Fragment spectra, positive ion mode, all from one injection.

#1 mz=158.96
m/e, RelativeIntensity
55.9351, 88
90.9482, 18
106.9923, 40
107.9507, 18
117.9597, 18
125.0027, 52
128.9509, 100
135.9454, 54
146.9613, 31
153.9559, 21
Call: Reads as inorganic or metal-containing ion. Eluted at 182 s.

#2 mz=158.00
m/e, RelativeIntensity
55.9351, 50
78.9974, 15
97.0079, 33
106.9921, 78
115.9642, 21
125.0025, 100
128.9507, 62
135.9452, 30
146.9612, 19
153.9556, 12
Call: Reads as inorganic or metal-containing ion. Eluted at 175 s.

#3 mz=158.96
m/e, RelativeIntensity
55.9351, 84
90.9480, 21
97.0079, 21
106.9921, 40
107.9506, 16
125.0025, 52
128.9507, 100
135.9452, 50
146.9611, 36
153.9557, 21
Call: Reads as inorganic or metal-containing ion. Eluted at 178 s.

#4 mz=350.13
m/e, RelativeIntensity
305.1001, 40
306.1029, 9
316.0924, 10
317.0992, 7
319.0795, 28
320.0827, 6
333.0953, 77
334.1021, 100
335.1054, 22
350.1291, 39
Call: Best ion formula, uncertain: C21H18NO4+. The selected precursor is its M+2 isotope peak. Eluted at 180 s.

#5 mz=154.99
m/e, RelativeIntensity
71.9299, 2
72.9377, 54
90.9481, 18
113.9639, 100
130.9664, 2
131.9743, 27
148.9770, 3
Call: Reads as inorganic or metal-containing ion. Eluted at 183 s.

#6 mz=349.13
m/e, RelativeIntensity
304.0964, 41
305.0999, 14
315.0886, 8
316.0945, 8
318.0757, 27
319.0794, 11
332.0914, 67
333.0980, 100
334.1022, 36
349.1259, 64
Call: No formula scored well. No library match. Eluted at 179 s.

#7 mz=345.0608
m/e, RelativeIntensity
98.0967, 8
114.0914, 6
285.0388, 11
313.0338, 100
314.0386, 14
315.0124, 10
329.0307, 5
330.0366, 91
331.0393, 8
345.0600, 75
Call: Fragments with one fitting formula: 114.0914 C6H12NO+, 98.0967 C6H12N+. No formula scored well. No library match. Eluted at 179 s.

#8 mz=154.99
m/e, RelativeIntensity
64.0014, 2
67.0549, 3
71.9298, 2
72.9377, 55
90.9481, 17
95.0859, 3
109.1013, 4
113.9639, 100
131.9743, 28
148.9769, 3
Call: Reads as inorganic or metal-containing ion. Eluted at 179 s.

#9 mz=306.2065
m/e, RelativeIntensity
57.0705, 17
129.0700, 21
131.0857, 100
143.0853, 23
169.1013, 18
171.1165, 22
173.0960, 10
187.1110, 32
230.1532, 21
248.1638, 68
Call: Fragments with one fitting formula: 171.1165 C13H15+, 143.0853 C11H11+, 131.0857 C10H11+, 129.0700 C10H9+, 57.0705 C4H9+. No formula scored well. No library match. Eluted at 175 s.

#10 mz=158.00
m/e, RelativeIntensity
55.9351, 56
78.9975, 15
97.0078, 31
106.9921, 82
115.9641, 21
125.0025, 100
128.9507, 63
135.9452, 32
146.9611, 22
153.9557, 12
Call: Reads as inorganic or metal-containing ion. Eluted at 178 s.

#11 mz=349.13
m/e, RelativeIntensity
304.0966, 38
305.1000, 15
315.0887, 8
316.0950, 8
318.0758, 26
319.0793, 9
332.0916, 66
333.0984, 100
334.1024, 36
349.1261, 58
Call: No formula scored well. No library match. Eluted at 182 s.

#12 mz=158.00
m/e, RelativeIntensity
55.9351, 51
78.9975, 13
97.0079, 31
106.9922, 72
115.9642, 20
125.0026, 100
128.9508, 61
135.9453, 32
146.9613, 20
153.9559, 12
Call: Reads as inorganic or metal-containing ion. Eluted at 183 s.

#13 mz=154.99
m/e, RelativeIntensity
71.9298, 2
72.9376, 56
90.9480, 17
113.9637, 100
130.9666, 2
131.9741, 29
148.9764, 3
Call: Reads as inorganic or metal-containing ion. Eluted at 172 s.

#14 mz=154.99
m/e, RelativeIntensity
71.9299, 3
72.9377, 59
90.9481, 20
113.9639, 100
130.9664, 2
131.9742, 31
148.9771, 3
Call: Reads as inorganic or metal-containing ion. Eluted at 176 s.

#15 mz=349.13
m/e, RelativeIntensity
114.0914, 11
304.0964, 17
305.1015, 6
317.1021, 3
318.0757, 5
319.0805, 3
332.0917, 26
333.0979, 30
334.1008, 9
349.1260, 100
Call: Fragments with one fitting formula: 114.0914 C6H12NO+. No formula scored well. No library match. Eluted at 175 s.

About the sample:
Organism or sample type: Euphorbiaceae
MS platform: Q-Exactive Plus
Preparation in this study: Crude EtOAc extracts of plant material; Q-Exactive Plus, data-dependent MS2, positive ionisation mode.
Material: plant crude extract
Setting: New Caledonia
Extract: ethyl acetate
Method: Q-Exactive Plus, ddMS2, positive mode
Data set: New Caledonian Euphorbiaceae part1
